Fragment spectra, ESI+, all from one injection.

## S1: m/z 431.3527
(137.060,8.33) = C8H9O2+|(137.096,5.25) = C9H13O+|(149.095,7.30) = C10H13O+|(151.076,24.04) = C9H11O2+|(161.060,3.47)|(163.112,9.34) = C11H15O+|(164.083,7.66)|(165.056,14.61)|
(165.091,100.00)|(166.095,10.30)|(167.070,55.96) = C9H11O3+|(168.074,6.68)|(175.075,4.11) = C11H11O2+|(175.113,4.41) = C12H15O+|(177.091,11.96) = C11H13O2+|(179.071,7.07) = C10H11O3+|
(179.107,5.30) = C11H15O2+|(189.091,6.54) = C12H13O2+|(189.127,3.41)|(191.107,10.89) = C12H15O2+|(193.085,8.70)|(203.107,6.59) = C13H15O2+|(205.122,11.44) = C13H17O2+|(207.101,9.71)|
(219.137,4.24) = C14H19O2+|(233.155,3.37)|(429.372,8.44)|(431.353,11.54) = precursor
Result: Best ion formula, uncertain: C28H47O3+. This scan alone may not settle the call. Retention 634 s.

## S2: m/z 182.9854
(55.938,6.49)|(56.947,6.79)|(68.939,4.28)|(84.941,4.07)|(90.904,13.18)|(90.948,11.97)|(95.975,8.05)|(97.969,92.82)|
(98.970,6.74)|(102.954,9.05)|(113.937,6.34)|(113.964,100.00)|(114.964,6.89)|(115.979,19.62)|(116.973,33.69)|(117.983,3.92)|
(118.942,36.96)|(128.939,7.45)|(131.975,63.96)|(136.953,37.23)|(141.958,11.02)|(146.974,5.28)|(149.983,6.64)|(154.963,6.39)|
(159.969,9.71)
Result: Reads as inorganic or metal-containing ion. Retention 806 s.

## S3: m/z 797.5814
(83.085,2.86)|(89.060,7.50)|(95.087,3.64)|(109.102,5.72) = C8H13+|(121.101,3.08)|(133.087,14.37)|(147.118,2.66)|(161.135,2.88)|
(165.092,2.64)|(165.165,2.66)|(175.150,3.47)|(177.112,9.34)|(195.122,6.04) = C8H19O5+|(245.227,9.41)|(263.237,8.42)|(264.239,3.20)|
(283.179,3.47)|(307.263,100.00)|(308.268,15.03)|(309.278,8.41)|(459.348,2.77)|(515.315,4.43) = C27H48O7P+|(525.291,2.57)|(701.395,11.71)|
(702.394,3.11)|(745.419,9.16)|(746.412,2.52)|(797.578,25.39) = precursor
Result: Best ion formula, uncertain: C42H83N2NaO8P+. This ion alone may not settle the call. Retention 661 s.

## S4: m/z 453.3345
(186.091,1.99)|(187.037,100.00) = C9H8NaO3+|(187.079,2.99)|(188.039,11.65)|(189.092,1.64)|(205.048,5.31)|(453.337,16.17) = precursor
Result: Best ion formula, uncertain: C28H46NaO3+. Retention 635 s.
Possible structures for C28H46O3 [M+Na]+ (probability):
- 0.11 Cc1c(O)cc2c(c1C=O)OC(C)(CCCC(C)CCCC(C)CCCC(C)C)CC2
- 0.10 Cc1cc(O)c(C=O)c2c1OC(C)(CCCC(C)CCCC(C)CCCC(C)C)CC2
- 0.06 CC(=O)c1c(O)ccc2c1OC(C)(CCCC(C)CCCC(C)CCCC(C)C)CC2
- 0.04 CC(=O)c1cc2c(cc1O)OC(C)(CCCC(C)CCCC(C)CCCC(C)C)CC2
- 0.69 not listed

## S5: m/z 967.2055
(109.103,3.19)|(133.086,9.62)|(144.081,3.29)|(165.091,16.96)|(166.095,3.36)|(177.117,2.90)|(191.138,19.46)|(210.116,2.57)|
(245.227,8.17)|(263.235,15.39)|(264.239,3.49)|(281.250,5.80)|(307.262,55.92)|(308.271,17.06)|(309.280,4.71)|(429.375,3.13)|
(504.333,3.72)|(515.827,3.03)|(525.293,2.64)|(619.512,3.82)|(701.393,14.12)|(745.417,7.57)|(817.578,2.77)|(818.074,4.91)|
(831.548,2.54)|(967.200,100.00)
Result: Fragments with one fitting formula: 144.081 C10H10N+. Retention 782 s.

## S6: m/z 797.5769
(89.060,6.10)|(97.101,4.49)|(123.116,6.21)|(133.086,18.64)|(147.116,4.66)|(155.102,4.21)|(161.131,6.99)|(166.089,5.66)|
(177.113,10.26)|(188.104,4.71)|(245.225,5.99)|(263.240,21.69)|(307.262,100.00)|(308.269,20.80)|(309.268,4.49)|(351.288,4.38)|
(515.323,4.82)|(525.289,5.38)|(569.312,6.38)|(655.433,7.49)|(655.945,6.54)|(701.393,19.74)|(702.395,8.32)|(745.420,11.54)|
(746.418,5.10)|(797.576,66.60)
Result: Fragments with one fitting formula: 89.060 C4H9O2+. Retention 677 s.

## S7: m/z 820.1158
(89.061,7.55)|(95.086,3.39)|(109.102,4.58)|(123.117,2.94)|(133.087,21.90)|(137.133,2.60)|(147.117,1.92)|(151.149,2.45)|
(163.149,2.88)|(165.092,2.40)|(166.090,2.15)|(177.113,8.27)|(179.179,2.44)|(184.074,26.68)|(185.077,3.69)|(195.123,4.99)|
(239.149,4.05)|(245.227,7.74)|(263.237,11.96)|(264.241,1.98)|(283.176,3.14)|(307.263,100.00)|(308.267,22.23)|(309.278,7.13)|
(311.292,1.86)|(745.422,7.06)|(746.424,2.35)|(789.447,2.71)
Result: Fragments with one fitting formula: 89.061 C4H9O2+. Retention 626 s.

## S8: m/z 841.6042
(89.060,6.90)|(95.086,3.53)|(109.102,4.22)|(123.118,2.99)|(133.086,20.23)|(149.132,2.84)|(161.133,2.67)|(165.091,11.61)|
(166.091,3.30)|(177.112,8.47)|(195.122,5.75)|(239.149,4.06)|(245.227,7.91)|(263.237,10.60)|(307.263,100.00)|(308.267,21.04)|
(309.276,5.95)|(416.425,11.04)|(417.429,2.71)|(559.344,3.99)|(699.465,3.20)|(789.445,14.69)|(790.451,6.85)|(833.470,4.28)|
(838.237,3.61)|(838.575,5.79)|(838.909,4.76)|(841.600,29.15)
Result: Fragments with one fitting formula: 89.060 C4H9O2+. Retention 625 s.

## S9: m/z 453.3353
(187.037,100.00) = C9H8NaO3+|(187.087,2.76)|(188.040,10.31)|(189.095,4.42)|(205.047,3.74)|(453.337,16.70) = precursor
Result: Best ion formula, uncertain: C28H46NaO3+. Retention 633 s.
Possible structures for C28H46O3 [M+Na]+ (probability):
- 0.11 Cc1c(O)cc2c(c1C=O)OC(C)(CCCC(C)CCCC(C)CCCC(C)C)CC2
- 0.10 Cc1cc(O)c(C=O)c2c1OC(C)(CCCC(C)CCCC(C)CCCC(C)C)CC2
- 0.06 CC(=O)c1c(O)ccc2c1OC(C)(CCCC(C)CCCC(C)CCCC(C)C)CC2
- 0.04 CC(=O)c1cc2c(cc1O)OC(C)(CCCC(C)CCCC(C)CCCC(C)C)CC2
- 0.69 not listed

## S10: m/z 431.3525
(137.060,16.65) = C8H9O2+|(149.097,7.76) = C10H13O+|(151.076,44.73) = C9H11O2+|(161.059,6.18) = C10H9O2+|(163.112,9.89) = C11H15O+|(164.082,8.15)|(165.055,25.78) = C9H9O3+|(165.091,99.51)|
(166.095,9.86)|(167.070,100.00) = C9H11O3+|(168.074,11.09)|(175.076,6.82) = C11H11O2+|(175.112,6.92) = C12H15O+|(177.091,18.86) = C11H13O2+|(179.071,13.66) = C10H11O3+|(179.107,8.47) = C11H15O2+|
(181.086,5.68) = C10H13O3+|(189.092,12.06) = C12H13O2+|(191.107,12.31) = C12H15O2+|(193.086,15.45) = C11H13O3+|(203.106,12.12) = C13H15O2+|(205.123,13.75) = C13H17O2+|(207.101,17.05) = C12H15O3+|(217.123,6.60) = C14H17O2+|
(219.138,7.24) = C14H19O2+|(221.117,8.39) = C13H17O3+|(429.373,9.46)|(431.352,21.45) = precursor
Result: Best ion formula, uncertain: C28H47O3+. This scan alone may not settle the call. Retention 638 s.

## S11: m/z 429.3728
(109.102,2.76)|(135.081,3.28)|(136.086,1.98)|(137.058,2.22)|(137.098,5.36)|(139.077,1.91)|(149.095,6.73) = C10H13O+|(151.077,7.43)|
(163.111,6.46) = C11H15O+|(164.083,15.04) = C10H12O2+•|(164.112,1.80)|(165.091,100.00)|(166.095,12.19)|(167.072,11.19)|(173.095,1.98)|(175.111,1.91)|
(177.091,10.39) = C11H13O2+|(178.096,2.83)|(179.069,2.58)|(191.108,9.94)|(201.129,2.27)|(203.107,2.04)|(205.124,9.84)|(219.138,5.79) = C14H19O2+|
(233.150,1.90)|(275.193,1.87)|(289.214,1.86)|(429.372,7.31) = precursor
Result: The ion is C29H49O2+. This scan alone may not settle the call. Retention 652 s.

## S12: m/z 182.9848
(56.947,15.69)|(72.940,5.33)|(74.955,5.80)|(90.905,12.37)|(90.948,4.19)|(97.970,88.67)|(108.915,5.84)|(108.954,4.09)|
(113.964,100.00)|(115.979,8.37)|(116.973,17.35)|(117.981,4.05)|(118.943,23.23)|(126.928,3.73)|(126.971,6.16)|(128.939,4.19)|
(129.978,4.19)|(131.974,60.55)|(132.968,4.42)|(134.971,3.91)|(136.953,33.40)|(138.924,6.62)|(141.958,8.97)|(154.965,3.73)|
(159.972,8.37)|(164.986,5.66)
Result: Reads as inorganic or metal-containing ion. Retention 808 s.

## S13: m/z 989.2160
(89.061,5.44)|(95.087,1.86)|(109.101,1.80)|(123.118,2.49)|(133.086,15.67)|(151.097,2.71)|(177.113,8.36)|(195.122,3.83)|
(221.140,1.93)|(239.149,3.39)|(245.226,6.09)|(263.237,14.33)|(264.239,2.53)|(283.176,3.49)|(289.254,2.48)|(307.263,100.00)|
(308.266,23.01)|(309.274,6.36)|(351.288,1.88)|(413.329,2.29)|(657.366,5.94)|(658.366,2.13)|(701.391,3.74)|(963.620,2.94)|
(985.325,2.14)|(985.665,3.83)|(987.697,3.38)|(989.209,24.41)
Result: Fragments with one fitting formula: 89.061 C4H9O2+. Retention 622 s.

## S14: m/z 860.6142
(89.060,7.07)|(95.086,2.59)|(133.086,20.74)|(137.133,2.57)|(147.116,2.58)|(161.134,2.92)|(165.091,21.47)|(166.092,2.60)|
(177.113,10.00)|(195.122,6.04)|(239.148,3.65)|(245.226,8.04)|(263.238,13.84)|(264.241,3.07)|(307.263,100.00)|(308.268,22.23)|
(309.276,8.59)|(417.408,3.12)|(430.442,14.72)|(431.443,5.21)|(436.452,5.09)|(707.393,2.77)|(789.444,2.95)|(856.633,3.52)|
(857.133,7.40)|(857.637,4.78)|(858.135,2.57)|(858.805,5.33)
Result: Fragments with one fitting formula: 89.060 C4H9O2+. Retention 645 s.

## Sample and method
Source given for the study: food metagenome
Mass spectrometer: maXis
This injection: setting: liquid; extract: ethanol-water (9:1); method: C18 reverse phase UHPLC, ESI positive, Bruker maXis impact HD; food category: beverage_nonalcoholic; material: beverage
Project: GFOP - Food - Beverage - Data set 1
Repository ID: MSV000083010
